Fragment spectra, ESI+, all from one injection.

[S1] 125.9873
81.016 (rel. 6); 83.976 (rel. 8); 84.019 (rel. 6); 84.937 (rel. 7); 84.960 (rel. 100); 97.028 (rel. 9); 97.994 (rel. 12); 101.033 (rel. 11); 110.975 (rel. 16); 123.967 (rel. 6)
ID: Reads as inorganic or metal-containing ion. A better scan would help confirm this. tR 5.3 min.

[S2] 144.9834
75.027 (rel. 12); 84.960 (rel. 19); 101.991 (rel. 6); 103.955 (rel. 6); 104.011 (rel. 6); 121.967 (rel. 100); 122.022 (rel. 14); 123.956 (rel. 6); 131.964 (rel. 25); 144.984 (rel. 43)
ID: Reads as chromium adduct ion (CrC2H7NO3+). A better scan would help confirm this. tR 5.4 min.

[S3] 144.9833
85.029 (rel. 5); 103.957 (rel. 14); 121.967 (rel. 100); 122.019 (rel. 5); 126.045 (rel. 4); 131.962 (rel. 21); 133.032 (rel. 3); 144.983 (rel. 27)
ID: Reads as chromium adduct ion (CrC2H7NO3+). tR 6.0 min.

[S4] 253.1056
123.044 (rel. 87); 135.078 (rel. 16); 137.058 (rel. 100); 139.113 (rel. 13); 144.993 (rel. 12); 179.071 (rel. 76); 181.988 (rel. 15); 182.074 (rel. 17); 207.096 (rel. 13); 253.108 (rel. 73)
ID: Unassigned. tR 5.4 min.

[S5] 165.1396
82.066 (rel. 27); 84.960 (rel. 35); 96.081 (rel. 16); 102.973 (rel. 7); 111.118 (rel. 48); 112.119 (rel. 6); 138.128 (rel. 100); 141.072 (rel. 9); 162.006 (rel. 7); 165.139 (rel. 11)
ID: Tentative composition C10H17N2+. The call may need more than this one scan. tR 6.1 min.
Ranked candidates for C10H16N2 [M+H]+: 2,5-diisocyano-2,5-dimethylhexane, [C-]#[N+]C(C)(C)CCC(C)(C)[N+]#[C-] (0.22); 1,8-diisocyanooctane, [C-]#[N+]CCCCCCCC[N+]#[C-] (0.10); 2,2,5,5-tetramethylhexanedinitrile, CC(C)(C#N)CCC(C)(C)C#N (0.07); 2,5-diisocyano-2,4-dimethylhexane, [C-]#[N+]C(C)C(C)CC(C)(C)[N+]#[C-] (0.03); none of these (0.58)

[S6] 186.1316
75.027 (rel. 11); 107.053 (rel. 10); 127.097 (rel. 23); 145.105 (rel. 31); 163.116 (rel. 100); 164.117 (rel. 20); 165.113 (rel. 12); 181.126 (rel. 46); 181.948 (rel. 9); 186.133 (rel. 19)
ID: Not annotated. tR 5.4 min.

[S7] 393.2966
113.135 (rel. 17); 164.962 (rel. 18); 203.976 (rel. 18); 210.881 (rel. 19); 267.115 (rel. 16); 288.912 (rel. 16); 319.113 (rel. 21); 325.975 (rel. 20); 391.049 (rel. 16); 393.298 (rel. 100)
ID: Tentative composition C22H42NaO4+. Another ion of the same compound would help confirm this. Some main peaks are unassigned, so the spectrum may be mixed. tR 5.9 min.

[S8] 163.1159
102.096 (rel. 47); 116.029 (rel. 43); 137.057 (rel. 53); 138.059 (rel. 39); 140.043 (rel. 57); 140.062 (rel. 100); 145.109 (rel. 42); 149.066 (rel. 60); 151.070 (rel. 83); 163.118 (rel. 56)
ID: Unassigned. tR 5.6 min.

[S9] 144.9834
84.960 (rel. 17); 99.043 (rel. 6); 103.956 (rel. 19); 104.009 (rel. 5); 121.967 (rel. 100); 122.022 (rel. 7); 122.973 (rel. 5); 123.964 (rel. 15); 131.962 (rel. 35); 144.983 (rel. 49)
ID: Reads as inorganic or metal-containing ion. tR 6.0 min.

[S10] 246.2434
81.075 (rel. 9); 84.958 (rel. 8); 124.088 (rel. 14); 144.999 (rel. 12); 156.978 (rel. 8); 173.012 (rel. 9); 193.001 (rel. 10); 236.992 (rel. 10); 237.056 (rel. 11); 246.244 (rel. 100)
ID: Ion formula C14H32NO2+; adduct and structure open. A better scan would help confirm this. tR 5.9 min.

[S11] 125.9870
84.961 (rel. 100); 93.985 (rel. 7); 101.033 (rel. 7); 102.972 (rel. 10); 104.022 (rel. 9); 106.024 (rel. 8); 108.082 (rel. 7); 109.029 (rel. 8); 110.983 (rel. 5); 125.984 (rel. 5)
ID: Reads as inorganic or metal-containing ion. A better scan would help confirm this. tR 5.6 min.

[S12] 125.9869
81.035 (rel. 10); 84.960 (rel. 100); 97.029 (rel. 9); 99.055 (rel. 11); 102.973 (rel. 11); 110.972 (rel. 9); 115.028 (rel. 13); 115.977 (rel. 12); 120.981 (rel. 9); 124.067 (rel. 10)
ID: Reads as inorganic or metal-containing ion. A better scan would help confirm this. tR 5.3 min.

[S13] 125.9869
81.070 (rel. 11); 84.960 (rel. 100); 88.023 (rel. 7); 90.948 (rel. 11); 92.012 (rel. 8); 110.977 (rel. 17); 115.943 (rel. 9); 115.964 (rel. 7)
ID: Reads as calcium adduct ion (CaC3H4NO2+). A better scan would help confirm this. tR 5.5 min.

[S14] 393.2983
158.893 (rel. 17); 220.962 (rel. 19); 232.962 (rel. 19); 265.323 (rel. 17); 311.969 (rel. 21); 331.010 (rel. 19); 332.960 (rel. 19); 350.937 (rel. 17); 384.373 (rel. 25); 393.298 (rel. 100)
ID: Tentative composition C22H42NaO4+. Another ion of the same compound would help confirm this. Some main peaks are unassigned, so the spectrum may be mixed. tR 5.3 min.

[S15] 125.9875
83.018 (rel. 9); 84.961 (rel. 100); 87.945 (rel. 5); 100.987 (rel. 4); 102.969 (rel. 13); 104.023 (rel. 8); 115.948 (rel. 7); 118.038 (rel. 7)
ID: Tentative composition C3H6Cl2N+. A better scan would help confirm this. tR 6.0 min.

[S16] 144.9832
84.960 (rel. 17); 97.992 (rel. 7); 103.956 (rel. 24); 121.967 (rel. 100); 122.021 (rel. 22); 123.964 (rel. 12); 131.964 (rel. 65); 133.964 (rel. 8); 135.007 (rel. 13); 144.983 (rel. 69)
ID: Reads as chromium adduct ion (CrC2H7NO3+). A better scan would help confirm this. tR 5.4 min.

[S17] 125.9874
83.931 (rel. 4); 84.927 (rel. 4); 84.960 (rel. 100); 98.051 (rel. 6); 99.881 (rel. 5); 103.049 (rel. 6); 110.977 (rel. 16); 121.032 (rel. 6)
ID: Reads as inorganic or metal-containing ion. A better scan would help confirm this. tR 5.6 min.

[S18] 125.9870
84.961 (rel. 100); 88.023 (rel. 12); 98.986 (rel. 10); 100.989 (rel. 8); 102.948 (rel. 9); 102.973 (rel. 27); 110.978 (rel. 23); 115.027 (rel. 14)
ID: Reads as inorganic or metal-containing ion. tR 5.8 min.

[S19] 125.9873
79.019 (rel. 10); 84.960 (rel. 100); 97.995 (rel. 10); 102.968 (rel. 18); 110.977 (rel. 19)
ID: Reads as inorganic or metal-containing ion. tR 5.8 min.

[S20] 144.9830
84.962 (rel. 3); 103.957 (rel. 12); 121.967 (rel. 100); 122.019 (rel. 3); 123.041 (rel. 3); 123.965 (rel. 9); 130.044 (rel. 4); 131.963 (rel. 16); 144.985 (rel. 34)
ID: Reads as inorganic or metal-containing ion. tR 5.9 min.

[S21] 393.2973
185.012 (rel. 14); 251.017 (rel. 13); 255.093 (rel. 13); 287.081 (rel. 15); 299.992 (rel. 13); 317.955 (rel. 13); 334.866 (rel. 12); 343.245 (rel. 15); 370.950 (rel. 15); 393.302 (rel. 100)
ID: Ion formula C22H42NaO4+; adduct and structure open. Another ion of the same compound would help confirm this. Some main peaks are unassigned, so the spectrum may be mixed. tR 5.4 min.

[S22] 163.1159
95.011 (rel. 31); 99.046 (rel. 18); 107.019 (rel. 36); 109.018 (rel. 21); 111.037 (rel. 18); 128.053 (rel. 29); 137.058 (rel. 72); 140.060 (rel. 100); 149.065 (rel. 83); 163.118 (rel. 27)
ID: No annotation. tR 5.7 min.

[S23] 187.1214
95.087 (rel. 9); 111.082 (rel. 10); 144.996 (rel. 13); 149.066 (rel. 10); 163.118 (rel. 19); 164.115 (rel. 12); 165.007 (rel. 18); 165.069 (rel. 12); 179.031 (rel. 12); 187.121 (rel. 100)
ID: Ion formula C10H16N2Na+; adduct and structure open. Another ion of the same compound would help confirm this. tR 6.0 min.

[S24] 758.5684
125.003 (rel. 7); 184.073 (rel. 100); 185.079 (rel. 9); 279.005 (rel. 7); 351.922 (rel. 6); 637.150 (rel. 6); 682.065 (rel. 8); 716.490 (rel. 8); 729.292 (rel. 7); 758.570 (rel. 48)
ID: Ion formula C42H81NO8P+; adduct and structure open. tR 5.7 min.

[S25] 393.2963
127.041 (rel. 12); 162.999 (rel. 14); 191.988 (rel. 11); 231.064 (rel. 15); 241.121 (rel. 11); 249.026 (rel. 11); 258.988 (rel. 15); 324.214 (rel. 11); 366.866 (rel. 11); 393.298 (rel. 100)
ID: Tentative composition C22H42NaO4+. Another ion of the same compound would help confirm this. Some main peaks are unassigned, so the spectrum may be mixed. tR 5.5 min.

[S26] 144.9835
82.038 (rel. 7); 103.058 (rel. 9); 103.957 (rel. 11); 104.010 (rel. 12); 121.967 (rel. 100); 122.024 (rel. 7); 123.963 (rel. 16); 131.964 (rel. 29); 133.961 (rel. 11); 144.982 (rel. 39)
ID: Reads as chromium adduct ion (CrC2H7NO3+). tR 5.5 min.

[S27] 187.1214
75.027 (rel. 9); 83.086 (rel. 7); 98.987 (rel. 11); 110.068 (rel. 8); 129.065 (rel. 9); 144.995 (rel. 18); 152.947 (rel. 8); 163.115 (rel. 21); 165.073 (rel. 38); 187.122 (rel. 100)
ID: Ion formula C10H16N2Na+; adduct and structure open. Another ion of the same compound would help confirm this. tR 6.1 min.

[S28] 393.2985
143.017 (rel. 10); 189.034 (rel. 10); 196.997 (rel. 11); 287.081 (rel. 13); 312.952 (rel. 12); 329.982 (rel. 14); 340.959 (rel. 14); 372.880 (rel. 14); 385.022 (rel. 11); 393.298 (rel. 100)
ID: Tentative composition C22H42NaO4+. Another ion of the same compound would help confirm this. tR 5.5 min.

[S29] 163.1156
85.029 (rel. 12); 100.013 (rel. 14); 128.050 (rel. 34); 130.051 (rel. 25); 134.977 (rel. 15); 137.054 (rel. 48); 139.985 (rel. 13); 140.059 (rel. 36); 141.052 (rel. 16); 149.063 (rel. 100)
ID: No confident match or formula. tR 5.7 min.

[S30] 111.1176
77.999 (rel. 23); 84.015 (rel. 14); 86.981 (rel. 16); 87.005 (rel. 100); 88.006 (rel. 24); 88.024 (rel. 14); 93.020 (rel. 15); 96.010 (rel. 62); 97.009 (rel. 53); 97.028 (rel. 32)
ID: Tentative composition C8H15+. May be an in-source fragment. Some main peaks are unassigned, so the spectrum may be mixed. tR 6.1 min.

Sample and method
MS platform: maXis 4G
Run type: blank
Dataset: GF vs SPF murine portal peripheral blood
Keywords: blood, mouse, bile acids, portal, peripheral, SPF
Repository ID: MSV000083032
